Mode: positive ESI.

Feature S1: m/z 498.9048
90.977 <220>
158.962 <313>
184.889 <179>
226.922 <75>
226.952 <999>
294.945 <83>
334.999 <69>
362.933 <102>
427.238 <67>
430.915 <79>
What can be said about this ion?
Reads as inorganic or metal-containing ion. Retention 583 s.

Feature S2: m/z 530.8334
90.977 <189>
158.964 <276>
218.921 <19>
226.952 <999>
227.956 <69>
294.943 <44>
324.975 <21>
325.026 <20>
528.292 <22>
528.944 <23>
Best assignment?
Reads as inorganic or metal-containing ion. Retention 609 s.

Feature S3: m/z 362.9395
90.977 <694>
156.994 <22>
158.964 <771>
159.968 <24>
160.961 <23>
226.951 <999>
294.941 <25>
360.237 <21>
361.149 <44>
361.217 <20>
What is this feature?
Reads as inorganic or metal-containing ion. Retention 616 s.

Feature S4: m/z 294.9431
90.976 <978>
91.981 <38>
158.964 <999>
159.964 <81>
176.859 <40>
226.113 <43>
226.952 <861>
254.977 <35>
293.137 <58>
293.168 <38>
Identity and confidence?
Reads as salt cluster ion (C4O4F6Na3+). Retention 602 s.

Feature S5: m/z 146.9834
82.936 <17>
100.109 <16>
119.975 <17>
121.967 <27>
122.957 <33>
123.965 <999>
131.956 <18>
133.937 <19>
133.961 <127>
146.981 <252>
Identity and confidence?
Reads as inorganic or metal-containing ion. Retention 609 s.

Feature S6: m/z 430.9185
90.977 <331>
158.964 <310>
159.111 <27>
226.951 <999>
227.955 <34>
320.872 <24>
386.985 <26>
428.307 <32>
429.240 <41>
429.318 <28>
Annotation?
Reads as inorganic or metal-containing ion. Retention 606 s.

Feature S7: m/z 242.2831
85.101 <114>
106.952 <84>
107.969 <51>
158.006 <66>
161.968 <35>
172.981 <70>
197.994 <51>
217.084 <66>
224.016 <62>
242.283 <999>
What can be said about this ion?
Tentative composition C16H36N+. A better scan would help confirm this. Retention 580 s.

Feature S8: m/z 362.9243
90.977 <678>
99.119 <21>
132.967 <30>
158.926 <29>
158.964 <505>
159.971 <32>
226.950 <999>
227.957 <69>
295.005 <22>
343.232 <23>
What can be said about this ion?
Reads as inorganic or metal-containing ion. Retention 589 s.

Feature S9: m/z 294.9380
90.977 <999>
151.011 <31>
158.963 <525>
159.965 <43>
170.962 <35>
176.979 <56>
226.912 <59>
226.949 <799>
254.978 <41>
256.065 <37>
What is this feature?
Reads as inorganic or metal-containing ion. Retention 617 s.

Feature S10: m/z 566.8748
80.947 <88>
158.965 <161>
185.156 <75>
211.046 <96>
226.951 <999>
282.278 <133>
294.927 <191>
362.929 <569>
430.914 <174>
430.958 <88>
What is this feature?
Reads as inorganic or metal-containing ion. A better scan would help confirm this. Retention 593 s.

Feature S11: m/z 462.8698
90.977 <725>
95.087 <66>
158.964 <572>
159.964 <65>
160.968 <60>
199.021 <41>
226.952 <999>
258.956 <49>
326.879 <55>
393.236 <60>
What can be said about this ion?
Reads as inorganic or metal-containing ion. Retention 592 s.

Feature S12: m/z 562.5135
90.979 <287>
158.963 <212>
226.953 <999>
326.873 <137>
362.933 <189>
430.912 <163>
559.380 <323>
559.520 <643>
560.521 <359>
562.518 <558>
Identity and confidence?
Reads as inorganic or metal-containing ion. Retention 603 s.

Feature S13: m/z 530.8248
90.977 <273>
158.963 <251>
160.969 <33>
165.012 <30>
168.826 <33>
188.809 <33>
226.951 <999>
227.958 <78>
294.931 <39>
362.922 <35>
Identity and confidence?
Reads as inorganic or metal-containing ion. Retention 605 s.

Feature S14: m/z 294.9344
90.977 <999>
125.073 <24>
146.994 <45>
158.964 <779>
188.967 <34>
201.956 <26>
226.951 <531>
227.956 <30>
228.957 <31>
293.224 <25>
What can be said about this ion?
Reads as inorganic or metal-containing ion. Retention 595 s.

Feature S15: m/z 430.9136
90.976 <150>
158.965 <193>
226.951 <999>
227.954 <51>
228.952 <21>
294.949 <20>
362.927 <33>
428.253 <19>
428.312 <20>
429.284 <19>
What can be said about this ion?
Reads as inorganic or metal-containing ion. Retention 607 s.

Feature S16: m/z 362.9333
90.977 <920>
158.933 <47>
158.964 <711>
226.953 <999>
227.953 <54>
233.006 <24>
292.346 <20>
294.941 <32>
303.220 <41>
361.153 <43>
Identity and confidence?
Reads as salt cluster ion (C2H9O10SNa6+). Retention 618 s.

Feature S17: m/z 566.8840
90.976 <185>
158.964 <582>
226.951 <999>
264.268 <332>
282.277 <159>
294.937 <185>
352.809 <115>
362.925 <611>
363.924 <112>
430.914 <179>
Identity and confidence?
Reads as inorganic or metal-containing ion. Retention 589 s.

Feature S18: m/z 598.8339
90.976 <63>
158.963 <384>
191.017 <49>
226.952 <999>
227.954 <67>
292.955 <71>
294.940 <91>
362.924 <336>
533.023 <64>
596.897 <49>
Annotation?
Reads as inorganic or metal-containing ion. Retention 615 s.

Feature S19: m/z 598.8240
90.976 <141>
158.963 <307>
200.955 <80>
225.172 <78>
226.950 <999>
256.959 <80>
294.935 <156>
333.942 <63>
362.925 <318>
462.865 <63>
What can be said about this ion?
Reads as inorganic or metal-containing ion. Retention 611 s.

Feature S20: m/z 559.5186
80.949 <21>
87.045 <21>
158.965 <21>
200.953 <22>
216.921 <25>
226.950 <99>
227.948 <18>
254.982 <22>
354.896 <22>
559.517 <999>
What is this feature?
Tentative composition C34H68N2NaO2+. This ion alone may not settle the call. Retention 619 s.

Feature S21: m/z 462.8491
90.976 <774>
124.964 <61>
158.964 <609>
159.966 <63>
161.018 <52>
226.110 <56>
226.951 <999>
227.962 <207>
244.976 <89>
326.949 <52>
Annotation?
Reads as salt cluster ion (C4H8O10Cl2Na6K+). A better scan would help confirm this. Retention 609 s.

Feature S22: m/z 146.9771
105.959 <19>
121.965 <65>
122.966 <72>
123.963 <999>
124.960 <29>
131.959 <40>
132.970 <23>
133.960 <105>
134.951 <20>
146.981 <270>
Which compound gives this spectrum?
Reads as inorganic or metal-containing ion. Retention 614 s.

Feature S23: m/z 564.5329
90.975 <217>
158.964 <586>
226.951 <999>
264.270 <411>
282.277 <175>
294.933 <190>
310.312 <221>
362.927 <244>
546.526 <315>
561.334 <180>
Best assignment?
Composition C36H70NO3+; not identified further. A better scan would help confirm this. Some main peaks are unassigned, so the spectrum may be mixed. Retention 588 s.

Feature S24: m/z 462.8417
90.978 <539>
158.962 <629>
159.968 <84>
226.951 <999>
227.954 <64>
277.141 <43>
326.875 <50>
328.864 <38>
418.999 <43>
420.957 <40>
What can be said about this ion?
Reads as inorganic or metal-containing ion. Retention 612 s.

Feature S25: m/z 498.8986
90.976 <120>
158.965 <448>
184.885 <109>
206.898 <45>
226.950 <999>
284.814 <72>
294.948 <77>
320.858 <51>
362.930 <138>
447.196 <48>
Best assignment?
Reads as inorganic or metal-containing ion. Retention 578 s.

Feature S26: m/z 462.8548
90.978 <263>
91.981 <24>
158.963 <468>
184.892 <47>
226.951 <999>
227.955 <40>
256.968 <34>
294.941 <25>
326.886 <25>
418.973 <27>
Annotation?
Reads as inorganic or metal-containing ion. Retention 593 s.

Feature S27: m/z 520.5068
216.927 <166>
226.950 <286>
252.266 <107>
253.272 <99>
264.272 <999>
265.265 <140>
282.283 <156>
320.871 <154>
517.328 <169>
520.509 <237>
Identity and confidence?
Tentative composition C34H66NO2+. Some main peaks are unassigned, so the spectrum may be mixed. Retention 586 s.

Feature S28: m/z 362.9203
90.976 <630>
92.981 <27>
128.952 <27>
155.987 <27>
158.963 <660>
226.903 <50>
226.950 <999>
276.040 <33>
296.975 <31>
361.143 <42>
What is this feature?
Reads as inorganic or metal-containing ion. Retention 596 s.

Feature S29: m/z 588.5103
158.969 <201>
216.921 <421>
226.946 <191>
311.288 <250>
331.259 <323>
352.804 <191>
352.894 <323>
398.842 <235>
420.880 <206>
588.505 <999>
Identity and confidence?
Reads as inorganic or metal-containing ion. Retention 579 s.

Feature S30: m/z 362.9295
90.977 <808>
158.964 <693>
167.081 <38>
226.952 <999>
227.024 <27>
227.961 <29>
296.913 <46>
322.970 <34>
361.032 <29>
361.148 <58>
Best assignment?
Reads as inorganic or metal-containing ion. Retention 587 s.

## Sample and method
Source: Homo sapiens
MS platform: impact
Time: day 0
Extract: ethanol-water (9:1)
Clinical group: healthy
Material: feces
Method: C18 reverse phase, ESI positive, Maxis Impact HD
Study: Malawi Legume Study
